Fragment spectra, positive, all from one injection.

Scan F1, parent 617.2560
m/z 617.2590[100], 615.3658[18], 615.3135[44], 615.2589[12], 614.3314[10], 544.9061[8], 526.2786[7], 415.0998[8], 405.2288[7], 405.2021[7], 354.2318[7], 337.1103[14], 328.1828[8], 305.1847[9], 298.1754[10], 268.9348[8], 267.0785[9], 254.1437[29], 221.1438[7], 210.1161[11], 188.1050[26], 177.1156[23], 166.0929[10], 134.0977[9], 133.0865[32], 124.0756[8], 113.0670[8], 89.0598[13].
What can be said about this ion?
Tentative composition C30H42NaO12+. A better scan would help confirm this. Elutes at 3.5 min.

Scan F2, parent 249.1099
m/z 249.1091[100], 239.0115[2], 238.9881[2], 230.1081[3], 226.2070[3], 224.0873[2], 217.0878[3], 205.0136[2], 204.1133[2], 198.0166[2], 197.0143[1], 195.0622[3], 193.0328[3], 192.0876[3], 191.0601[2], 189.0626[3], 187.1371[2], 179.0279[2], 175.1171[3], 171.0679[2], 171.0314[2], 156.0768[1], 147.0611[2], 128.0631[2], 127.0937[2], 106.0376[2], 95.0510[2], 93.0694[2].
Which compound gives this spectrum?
Tentative composition C12H18NaO4+. A better scan would help confirm this. Elutes at 3.5 min.

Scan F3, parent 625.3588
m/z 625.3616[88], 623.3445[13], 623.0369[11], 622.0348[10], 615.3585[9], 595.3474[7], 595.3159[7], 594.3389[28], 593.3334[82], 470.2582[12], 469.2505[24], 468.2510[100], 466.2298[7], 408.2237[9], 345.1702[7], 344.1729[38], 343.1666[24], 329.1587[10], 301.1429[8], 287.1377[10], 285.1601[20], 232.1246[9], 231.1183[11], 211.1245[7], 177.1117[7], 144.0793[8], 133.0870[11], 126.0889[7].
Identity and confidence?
Ion C34H49N4O7+, likely [M+H]+ of C34H48N4O7; structure open. Likely class: Tetrapyrroles and derivatives. A better scan would help confirm this. Confidence 0.88. Elutes at 3.5 min.

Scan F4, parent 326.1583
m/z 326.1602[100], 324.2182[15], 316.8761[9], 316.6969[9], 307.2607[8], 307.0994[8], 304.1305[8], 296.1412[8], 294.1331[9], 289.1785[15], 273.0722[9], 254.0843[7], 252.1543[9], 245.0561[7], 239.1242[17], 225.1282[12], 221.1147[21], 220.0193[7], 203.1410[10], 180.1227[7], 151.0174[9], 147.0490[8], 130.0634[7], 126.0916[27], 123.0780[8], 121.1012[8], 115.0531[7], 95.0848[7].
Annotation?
Tentative composition C16H24NO6+. This spectrum alone may not be enough to confirm it. Elutes at 3.5 min.

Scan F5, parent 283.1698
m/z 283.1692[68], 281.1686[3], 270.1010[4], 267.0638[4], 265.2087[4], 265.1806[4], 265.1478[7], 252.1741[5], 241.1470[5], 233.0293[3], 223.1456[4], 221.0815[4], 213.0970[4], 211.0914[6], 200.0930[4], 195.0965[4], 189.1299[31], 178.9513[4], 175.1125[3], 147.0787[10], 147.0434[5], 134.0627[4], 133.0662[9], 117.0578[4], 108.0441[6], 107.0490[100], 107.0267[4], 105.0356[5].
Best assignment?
Fragments: 147.0434 C9H7O2+, 107.0490 C7H7O+. Tentative composition C19H23O2+. Confidence 0.79. Elutes at 3.6 min.

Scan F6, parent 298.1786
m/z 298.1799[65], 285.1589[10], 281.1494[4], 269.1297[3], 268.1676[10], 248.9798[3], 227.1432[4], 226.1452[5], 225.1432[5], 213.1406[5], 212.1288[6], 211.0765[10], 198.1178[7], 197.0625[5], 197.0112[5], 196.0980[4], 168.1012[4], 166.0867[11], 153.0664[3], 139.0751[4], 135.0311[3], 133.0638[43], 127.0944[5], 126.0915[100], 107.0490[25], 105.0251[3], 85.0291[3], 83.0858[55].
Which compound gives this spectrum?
Fragments: 126.0915 C7H12NO+, 107.0490 C7H7O+, 83.0858 C6H11+. Tentative composition C19H24NO2+. Confidence 0.70. Elutes at 3.5 min.

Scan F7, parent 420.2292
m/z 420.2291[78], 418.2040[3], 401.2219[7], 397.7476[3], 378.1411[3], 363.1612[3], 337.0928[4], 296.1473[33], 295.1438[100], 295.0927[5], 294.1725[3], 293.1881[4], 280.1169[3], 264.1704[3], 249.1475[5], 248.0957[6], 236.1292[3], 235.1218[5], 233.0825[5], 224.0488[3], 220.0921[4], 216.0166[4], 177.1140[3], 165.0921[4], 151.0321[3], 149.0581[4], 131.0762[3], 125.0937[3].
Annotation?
Ion C25H30N3O3+, likely [M+H]+ of C25H29N3O3; structure open. Confidence 0.84. Elutes at 3.4 min.

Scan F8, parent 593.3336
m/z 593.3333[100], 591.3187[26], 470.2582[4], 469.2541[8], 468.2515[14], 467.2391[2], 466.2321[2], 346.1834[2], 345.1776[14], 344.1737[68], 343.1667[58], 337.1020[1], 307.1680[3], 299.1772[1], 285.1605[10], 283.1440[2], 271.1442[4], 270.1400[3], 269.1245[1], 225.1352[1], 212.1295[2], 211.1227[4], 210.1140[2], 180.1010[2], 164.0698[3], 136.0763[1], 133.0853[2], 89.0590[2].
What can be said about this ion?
Ion C33H45N4O6+, likely [M+H]+ of C33H44N4O6; structure open. Likely class: Tetrapyrroles and derivatives. Confidence 0.85. Elutes at 3.5 min.
Chance of each structure for C33H44N4O6 [M+H]+: CCC1=C(C)C(=O)NC1CC1=NC(=Cc2[nH]c(CC3NC(=O)C(CC)C3C)c(C)c2CCC(=O)O)C(CCC(=O)O)=C1C (in silico): 0.12; CCC=C(C)C(Cc1[nH]c(C=C2N=C(CC3NC(=O)C(C)=C3CC)C(C)=C2CCC(=O)O)c(CCC(=O)O)c1C)NC=O: 0.04; something else: 0.84

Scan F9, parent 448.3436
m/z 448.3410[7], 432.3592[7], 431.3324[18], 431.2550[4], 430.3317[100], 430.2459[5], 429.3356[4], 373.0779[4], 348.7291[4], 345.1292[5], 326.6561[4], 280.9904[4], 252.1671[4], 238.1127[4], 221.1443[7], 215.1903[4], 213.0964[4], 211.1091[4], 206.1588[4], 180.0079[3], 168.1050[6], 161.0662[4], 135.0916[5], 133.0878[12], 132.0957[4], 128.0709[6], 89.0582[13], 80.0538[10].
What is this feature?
Main product ions: 430.3317 C27H44NO3+, 128.0709 C6H10NO2+. Tentative composition C27H46NO4+. Likely class: Steroids and steroid derivatives. Confidence 0.86. Elutes at 3.6 min.

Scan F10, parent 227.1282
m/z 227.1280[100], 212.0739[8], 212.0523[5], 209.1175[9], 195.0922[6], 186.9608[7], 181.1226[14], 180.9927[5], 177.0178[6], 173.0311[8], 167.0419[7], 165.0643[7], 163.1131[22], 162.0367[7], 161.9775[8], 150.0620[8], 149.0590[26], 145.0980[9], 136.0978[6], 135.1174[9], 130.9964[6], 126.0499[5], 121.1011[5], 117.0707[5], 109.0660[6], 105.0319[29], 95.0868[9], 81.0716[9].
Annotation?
Fragment formulas: 181.1226 C11H17O2+, 149.0590 C9H9O2+, 135.1174 C10H15+. Tentative composition C12H19O4+. Elutes at 3.5 min.

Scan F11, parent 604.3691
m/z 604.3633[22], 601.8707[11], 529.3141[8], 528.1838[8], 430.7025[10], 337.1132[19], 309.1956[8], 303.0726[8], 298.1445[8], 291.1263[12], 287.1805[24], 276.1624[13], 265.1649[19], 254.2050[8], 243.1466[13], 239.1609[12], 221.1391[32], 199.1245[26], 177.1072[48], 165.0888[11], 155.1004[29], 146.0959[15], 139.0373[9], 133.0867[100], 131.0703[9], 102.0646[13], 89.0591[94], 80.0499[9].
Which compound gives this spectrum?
Ion formula C30H54NO11+; adduct and structure open. A better scan would help confirm this. Confidence 0.94. Elutes at 3.5 min.

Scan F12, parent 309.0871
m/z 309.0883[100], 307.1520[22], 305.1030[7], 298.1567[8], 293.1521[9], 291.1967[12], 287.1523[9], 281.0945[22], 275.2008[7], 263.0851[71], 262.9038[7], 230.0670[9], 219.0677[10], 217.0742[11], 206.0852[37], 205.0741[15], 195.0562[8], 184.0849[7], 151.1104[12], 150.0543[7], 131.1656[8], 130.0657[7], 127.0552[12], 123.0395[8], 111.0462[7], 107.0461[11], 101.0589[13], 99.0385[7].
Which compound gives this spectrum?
Fragments: 195.0562 C12H7N2O+, 150.0543 C8H8NO2+, 130.0657 C9H8N+, 127.0552 C10H7+. Tentative composition C17H13N2O4+. Elutes at 3.5 min.

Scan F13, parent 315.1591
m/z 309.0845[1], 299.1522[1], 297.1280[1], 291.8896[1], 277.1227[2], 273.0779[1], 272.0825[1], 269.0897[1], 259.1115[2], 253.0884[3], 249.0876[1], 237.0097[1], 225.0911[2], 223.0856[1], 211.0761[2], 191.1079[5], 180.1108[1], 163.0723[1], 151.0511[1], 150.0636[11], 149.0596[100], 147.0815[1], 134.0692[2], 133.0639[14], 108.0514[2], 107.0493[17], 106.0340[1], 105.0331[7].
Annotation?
Fragment formulas: 149.0596 C9H9O2+, 107.0493 C7H7O+. Likely Platyphyllonol, O=C(CCc1ccc(O)cc1)CC(O)CCc1ccc(O)cc1 or a close isomer (C19H22O4, [M+H]+). Likely class: Diarylheptanoids. Confidence 0.80. Elutes at 3.5 min.
Chance of each structure for C19H22O4 [M+H]+: Platyphyllonol, O=C(CCc1ccc(O)cc1)CC(O)CCc1ccc(O)cc1: 0.35; something else: 0.65

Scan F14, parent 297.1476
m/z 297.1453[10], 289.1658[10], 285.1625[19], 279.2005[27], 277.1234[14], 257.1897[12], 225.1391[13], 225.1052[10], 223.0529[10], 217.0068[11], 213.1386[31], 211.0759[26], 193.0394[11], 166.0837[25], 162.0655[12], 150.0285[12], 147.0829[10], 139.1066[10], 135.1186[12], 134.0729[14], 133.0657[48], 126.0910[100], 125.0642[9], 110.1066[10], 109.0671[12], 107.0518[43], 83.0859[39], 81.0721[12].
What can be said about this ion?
Ion formula C19H21O3+; adduct and structure open. A better scan would help confirm this. Some main peaks are unassigned, so the spectrum may be mixed. Elutes at 3.5 min.

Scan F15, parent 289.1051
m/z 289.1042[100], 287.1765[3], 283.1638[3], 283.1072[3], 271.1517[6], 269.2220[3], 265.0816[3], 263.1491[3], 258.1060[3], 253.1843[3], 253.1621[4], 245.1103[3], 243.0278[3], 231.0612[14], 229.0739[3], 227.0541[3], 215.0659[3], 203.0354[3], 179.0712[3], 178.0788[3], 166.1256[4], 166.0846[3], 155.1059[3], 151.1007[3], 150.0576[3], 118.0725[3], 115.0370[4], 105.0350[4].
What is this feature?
Tentative composition C14H18NaO5+. A better scan would help confirm this. Elutes at 3.4 min.

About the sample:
Species: Homo sapiens
Mass spectrometer: maXis
Sample: material: feces
Project: Danone fermentation study
